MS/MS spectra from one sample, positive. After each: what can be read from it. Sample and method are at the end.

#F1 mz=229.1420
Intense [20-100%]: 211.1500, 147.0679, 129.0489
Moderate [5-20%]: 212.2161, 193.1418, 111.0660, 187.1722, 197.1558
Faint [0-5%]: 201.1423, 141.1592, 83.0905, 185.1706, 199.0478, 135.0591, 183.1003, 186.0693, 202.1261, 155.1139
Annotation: Best ion formula, uncertain: C12H21O4+. A better scan would help confirm this. Much of the strong signal is not assigned to this ion. Retention 630 s.

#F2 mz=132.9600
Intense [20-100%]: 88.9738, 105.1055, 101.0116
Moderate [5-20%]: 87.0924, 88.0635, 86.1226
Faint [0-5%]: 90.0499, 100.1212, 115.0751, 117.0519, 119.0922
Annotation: Likely inorganic or metal-containing ion. A better scan would help confirm this. Retention 636 s.

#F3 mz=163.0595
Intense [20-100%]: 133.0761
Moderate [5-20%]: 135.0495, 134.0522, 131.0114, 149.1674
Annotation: Best ion formula, uncertain: C6H11O5+. A better scan would help confirm this. Much of the strong signal is not assigned to this ion. Retention 646 s.

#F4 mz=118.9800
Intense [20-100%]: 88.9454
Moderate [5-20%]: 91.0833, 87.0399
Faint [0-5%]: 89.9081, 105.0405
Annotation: Likely inorganic or metal-containing ion. A better scan would help confirm this. Retention 658 s.

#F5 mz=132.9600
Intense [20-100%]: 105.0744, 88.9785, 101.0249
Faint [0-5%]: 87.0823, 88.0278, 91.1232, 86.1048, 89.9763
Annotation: Likely inorganic or metal-containing ion. A better scan would help confirm this. Retention 660 s.

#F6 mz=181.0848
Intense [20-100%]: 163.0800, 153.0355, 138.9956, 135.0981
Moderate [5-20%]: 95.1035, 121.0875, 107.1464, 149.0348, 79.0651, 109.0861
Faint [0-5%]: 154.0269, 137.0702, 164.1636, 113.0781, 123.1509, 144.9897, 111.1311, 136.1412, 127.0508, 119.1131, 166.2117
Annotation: Best ion formula, uncertain: C10H13O3+. A better scan would help confirm this. Much of the strong signal is not assigned to this ion. Retention 673 s.

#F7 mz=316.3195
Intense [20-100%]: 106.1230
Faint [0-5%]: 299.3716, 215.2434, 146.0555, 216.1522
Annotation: Best ion formula, uncertain: C19H42NO2+. A better scan would help confirm this. Much of the strong signal is not assigned to this ion. Retention 678 s.

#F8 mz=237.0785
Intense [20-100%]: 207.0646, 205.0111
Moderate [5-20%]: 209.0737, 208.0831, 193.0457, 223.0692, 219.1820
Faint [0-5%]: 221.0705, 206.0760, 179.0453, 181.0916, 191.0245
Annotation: Likely siloxane background ion. A better scan would help confirm this. Retention 684 s.

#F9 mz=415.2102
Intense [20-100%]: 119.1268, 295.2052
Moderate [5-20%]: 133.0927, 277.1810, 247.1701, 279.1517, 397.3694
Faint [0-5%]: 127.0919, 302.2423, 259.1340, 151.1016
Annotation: Best ion formula, uncertain: C24H31O6+. A better scan would help confirm this. Much of the strong signal is not assigned to this ion. Retention 688 s.

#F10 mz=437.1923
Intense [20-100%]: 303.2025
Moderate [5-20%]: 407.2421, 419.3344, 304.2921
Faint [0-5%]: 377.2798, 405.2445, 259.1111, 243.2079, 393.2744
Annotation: Best ion formula, uncertain: C24H30NaO6+. Another ion of the same compound would help confirm this. Much of the strong signal is not assigned to this ion. Retention 688 s.

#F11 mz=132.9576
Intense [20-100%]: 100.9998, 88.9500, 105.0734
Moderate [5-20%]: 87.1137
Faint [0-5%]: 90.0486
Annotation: Likely inorganic or metal-containing ion. A better scan would help confirm this. Retention 694 s.

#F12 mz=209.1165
Intense [20-100%]: 153.0559 [C8H9O3+ loss of C4H8], 139.0735
Moderate [5-20%]: 191.1109, 135.0922
Faint [0-5%]: 149.1469, 163.1912, 154.0129, 107.0797, 121.0971, 167.1823, 173.0968, 177.0758, 178.9924
Annotation: Ion formula C12H17O3+; adduct and structure open. A better scan would help confirm this. Retention 695 s.

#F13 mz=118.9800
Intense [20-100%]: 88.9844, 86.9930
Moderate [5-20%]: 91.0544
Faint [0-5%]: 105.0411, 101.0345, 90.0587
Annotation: Likely inorganic or metal-containing ion. A better scan would help confirm this. Retention 698 s.

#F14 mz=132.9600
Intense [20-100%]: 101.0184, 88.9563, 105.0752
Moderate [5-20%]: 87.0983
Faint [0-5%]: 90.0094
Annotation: Likely inorganic or metal-containing ion. A better scan would help confirm this. Retention 701 s.

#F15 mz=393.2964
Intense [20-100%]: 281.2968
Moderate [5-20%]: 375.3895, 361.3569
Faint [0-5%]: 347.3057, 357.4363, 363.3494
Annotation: Best ion formula, uncertain: C22H42NaO4+. Another ion of the same compound would help confirm this. Much of the strong signal is not assigned to this ion. Retention 703 s.

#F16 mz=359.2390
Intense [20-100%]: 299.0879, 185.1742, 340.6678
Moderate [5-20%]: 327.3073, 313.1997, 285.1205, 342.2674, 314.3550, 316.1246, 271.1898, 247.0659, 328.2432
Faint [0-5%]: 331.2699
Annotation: Likely siloxane background ion. A better scan would help confirm this. Retention 708 s.

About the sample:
Source: Homo sapiens
Acquired on: LTQ Orbitrap Velos (Thermo Scientific)
Study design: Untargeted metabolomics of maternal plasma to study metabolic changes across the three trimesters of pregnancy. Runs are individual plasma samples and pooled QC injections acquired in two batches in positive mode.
This injection: material: maternal plasma
Title: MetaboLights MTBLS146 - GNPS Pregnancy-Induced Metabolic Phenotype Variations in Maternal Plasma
